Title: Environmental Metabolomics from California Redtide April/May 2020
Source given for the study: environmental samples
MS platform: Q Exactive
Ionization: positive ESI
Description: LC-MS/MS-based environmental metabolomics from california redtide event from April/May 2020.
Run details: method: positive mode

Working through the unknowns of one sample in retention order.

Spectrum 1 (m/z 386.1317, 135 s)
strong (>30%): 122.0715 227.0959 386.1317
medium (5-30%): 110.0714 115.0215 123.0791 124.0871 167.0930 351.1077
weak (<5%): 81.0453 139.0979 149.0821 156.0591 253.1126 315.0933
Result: Small ions: 167.0930 C7H11N4O+, 124.0871 C6H10N3+, 122.0715 C6H8N3+, 110.0714 C5H8N3+. No confident formula. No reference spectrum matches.

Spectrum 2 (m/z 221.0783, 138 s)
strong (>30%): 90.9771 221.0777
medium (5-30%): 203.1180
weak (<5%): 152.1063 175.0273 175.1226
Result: Best ion formula, uncertain: C10H14NaO4+. This ion alone may not settle the call.

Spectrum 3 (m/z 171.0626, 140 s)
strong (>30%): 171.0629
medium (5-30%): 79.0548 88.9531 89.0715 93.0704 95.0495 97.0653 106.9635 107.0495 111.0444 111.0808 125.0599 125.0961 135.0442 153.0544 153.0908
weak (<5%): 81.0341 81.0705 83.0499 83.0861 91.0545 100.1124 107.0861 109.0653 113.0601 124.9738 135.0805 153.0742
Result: Best ion formula, uncertain: C6H12NaO4+. A better scan would help confirm this.

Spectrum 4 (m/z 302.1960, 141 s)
strong (>30%): 102.0917 [C5H12NO+] 302.1964 [precursor]
medium (5-30%): 81.0705 [C6H9+] 84.0814 [C5H10N+] 123.1170 [C9H15+]
weak (<5%): 114.0916 128.1069
Result: Tentatively CC1(C)CC(OC(=O)CCC(=O)O)CC(C)(C)N1CCO (C15H27NO5, [M+H]+). Estimated probability 0.65.
Structure candidates for C15H27NO5 [M+H]+, most likely first: 0.65 CC1(C)CC(OC(=O)CCC(=O)O)CC(C)(C)N1CCO; 0.05 CC1(C)CC(O)CC(C)(C)N1CCOC(=O)CCC(=O)O; 0.04 CCON1C(C)(C)CC(OC(=O)CCC(=O)O)CC1(C)C; 0.03 CC(O)N1C(C)(C)CC(OC(=O)CCC(=O)O)CC1(C)C; 0.23 not listed

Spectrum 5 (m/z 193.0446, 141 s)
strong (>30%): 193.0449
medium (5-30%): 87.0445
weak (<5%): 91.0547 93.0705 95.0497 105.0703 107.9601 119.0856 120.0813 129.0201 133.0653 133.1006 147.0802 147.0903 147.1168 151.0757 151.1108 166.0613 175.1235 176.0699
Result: Small ions: 105.0703 C8H9+, 93.0705 C7H9+, 91.0547 C7H7+. No confident formula. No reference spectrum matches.

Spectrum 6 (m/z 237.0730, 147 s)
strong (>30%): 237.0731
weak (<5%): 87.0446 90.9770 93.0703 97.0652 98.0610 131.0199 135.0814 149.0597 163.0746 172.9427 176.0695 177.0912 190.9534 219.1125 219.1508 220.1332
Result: Best ion formula, uncertain: C10H14NaO5+. This ion alone may not settle the call.

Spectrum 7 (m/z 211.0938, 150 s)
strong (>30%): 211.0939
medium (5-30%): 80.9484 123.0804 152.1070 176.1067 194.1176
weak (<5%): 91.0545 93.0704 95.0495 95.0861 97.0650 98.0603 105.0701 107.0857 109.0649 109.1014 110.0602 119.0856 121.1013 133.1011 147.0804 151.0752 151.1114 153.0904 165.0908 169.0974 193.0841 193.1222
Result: Best ion formula, uncertain: C9H16NaO4+. This ion alone may not settle the call.

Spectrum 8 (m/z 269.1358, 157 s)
strong (>30%): 269.1356 [precursor]
medium (5-30%): 211.0942 [C9H16NaO4+ (C3H6O lost)]
weak (<5%): 80.9483 95.0494 [C6H7O+] 97.0654 97.1019 119.0860 123.0804 137.0579 153.0523 [C6H10NaO3+] 155.0677 [C6H12NaO3+] 163.0745 181.0836 [C8H14NaO3+ (C4H8O2 lost)] 195.0995 [C9H16NaO3+ (C3H6O2 lost)] 234.1154 251.0889 251.1251 252.1239
Result: Likely formula C12H22O5 ([M+Na]+, ion C12H22NaO5+). Likely class: Organooxygen compounds. Estimated probability 0.89.

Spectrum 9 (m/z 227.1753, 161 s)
strong (>30%): 227.1753 [precursor]
medium (5-30%): 90.9772 96.0813 [C6H10N+] 100.1125 [C6H14N+] 114.0916 [C6H12NO+] 209.1648 [C12H21N2O+ (H2O lost)]
weak (<5%): 79.0549 [C6H7+] 93.0701 [C7H9+] 95.0494 95.0859 97.0655 [C6H9O+] 107.0857 [C8H11+] 109.0651 [C7H9O+] 111.0806 [C7H11O+] 113.1077 [C6H13N2+] 115.0756 121.1014 123.0809 135.0803 149.0963 [C10H13O+ (C2H10N2O lost)] 151.0752 158.9639 163.1113 167.1068 [C10H15O2+ (C2H8N2 lost)] 181.0862 191.1063 209.0796 209.1167
Result: Best ion formula, uncertain: C12H23N2O2+. Estimated probability 0.62.

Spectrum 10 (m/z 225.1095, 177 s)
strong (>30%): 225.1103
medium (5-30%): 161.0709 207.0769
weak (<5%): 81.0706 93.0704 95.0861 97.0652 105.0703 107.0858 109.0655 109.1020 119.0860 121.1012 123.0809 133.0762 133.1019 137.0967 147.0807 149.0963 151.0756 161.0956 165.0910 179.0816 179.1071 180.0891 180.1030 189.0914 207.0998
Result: Best ion formula, uncertain: C10H18NaO4+. The call may need more than this one scan.

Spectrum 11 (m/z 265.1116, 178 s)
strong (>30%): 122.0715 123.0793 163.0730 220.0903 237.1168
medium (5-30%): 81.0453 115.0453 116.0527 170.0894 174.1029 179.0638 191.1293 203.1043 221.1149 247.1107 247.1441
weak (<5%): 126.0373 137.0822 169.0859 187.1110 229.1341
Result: Mass differences fit CO to 237.1168, CH3NO to 220.0903. Small ions: 174.1029 C10H12N3+, 122.0715 C6H8N3+, 81.0453 C4H5N2+. No confident formula. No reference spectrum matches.

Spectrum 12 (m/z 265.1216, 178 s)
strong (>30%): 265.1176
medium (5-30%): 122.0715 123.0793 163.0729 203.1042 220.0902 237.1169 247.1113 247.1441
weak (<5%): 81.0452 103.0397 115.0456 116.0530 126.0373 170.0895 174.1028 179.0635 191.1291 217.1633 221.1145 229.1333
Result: Mass differences fit H2O to 247.1113. Small ions: 174.1028 C10H12N3+, 122.0715 C6H8N3+, 81.0452 C4H5N2+. No confident formula. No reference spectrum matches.

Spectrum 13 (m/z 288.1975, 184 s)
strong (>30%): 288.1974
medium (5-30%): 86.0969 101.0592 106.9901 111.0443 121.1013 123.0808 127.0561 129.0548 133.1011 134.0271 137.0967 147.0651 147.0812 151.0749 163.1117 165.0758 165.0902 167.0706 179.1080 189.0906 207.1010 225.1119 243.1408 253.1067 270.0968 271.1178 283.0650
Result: Mass differences fit C2H7N to 243.1408. Small ions: 133.1011 C10H13+, 111.0443 C6H7O2+, 86.0969 C5H12N+. Possible markers: 86.0969 (leucine or isoleucine immonium). No confident formula. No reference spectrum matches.

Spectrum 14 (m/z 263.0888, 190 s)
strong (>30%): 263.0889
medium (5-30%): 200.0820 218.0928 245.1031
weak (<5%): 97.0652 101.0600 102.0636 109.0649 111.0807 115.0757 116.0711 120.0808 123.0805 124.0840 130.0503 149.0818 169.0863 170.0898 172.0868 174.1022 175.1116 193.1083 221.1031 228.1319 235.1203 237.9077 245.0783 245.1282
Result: Best ion formula, uncertain: C12H16NaO5+.

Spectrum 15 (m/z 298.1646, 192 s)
strong (>30%): 178.0862 [C10H12NO2+] 224.0917 [C11H14NO4+ (C4H10O lost)] 234.1487 [C14H20NO2+ (CH2O2 + H2O lost)] 280.1541
medium (5-30%): 81.0705 [C6H9+] 93.0702 [C7H9+] 94.0656 [C6H8N+] 103.0394 [C4H7O3+] 105.0703 [C8H9+] 107.0859 [C8H11+] 109.1015 [C8H13+] 119.0857 [C9H11+] 132.0809 [C9H10N+] 133.1013 [C10H13+] 147.0806 [C10H11O+] 147.1169 [C11H15+] 151.0757 [C9H11O2+] 152.0706 [C8H10NO2+] 164.0701 171.1165 [C13H15+] 189.1274 [C13H17O+] 195.1231 [C8H19O5+] 198.0761 [C9H12NO4+] 207.1379 [C13H19O2+ (C2H5NO3 lost)] 298.1660 [precursor]
weak (<5%): 162.0221 175.1120 [C12H15O+] 206.0816
Result: Likely formula C15H23NO5 ([M+H]+, ion C15H24NO5+). Estimated probability 0.95.

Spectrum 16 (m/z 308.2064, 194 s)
strong (>30%): 216.1593 [C11H22NO3+ (C3H8O3 lost)] 308.2071 [precursor]
medium (5-30%): 260.1854 [C13H26NO4+ (CH4O2 lost)]
weak (<5%): 86.0606 [C4H8NO+] 88.0762 [C4H10NO+] 97.0651 [C6H9O+] 97.1018 104.0709 [C4H10NO2+] 109.0653 [C7H9O+] 115.0756 [C6H11O2+] 132.1022 [C6H14NO2+] 162.1126 166.1072 [C6H16NO4+] 169.0862 [C9H13O3+] 255.1231 263.1125 267.1204 291.1346
Result: Best ion formula, uncertain: C14H30NO6+. Estimated probability 0.62.

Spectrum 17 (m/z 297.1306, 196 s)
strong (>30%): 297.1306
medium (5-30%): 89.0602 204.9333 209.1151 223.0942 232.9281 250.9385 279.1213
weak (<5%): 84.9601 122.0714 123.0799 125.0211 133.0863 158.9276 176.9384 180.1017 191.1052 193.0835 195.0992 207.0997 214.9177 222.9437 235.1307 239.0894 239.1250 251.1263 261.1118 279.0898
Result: Composition C13H22NaO6+; not identified further. A better scan would help confirm this.

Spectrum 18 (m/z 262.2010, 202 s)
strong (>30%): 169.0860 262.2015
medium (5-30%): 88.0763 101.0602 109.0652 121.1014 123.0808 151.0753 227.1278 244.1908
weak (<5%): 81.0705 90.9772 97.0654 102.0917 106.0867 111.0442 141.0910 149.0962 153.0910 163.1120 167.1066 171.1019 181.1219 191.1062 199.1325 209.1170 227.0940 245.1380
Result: Mass differences fit H2O to 244.1908. Ranked ion formulas (unconfirmed): C13H28NO4+ (58% of fragment height). Top candidate: [M+H]+ of C13H27NO4. Assuming C13H28NO4+: main product ions: 244.1908 C13H26NO3+, 199.1325 C11H19O3+, 181.1219 C11H17O2+, 167.1066 C10H15O2+, 163.1120 C11H15O+, 141.0910 C8H13O2+, 111.0442 C6H7O2+, 109.0652 C7H9O+, 106.0867 C4H12NO2+, 102.0917 C5H12NO+, 101.0602 C5H9O2+, 97.0654 C6H9O+, 88.0763 C4H10NO+, 81.0705 C6H9+. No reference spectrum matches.

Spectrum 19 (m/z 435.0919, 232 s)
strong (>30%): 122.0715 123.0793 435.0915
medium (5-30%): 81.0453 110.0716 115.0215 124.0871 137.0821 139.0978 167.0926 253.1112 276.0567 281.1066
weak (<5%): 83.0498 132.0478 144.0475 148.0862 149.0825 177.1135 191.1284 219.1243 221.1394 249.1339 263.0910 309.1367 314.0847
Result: Small ions: 139.0978 C6H11N4+, 137.0821 C6H9N4+, 124.0871 C6H10N3+, 122.0715 C6H8N3+, 110.0716 C5H8N3+, 83.0498 C5H7O+, 81.0453 C4H5N2+. Possible markers: 110.0716 (histidine immonium). No confident formula. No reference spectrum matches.
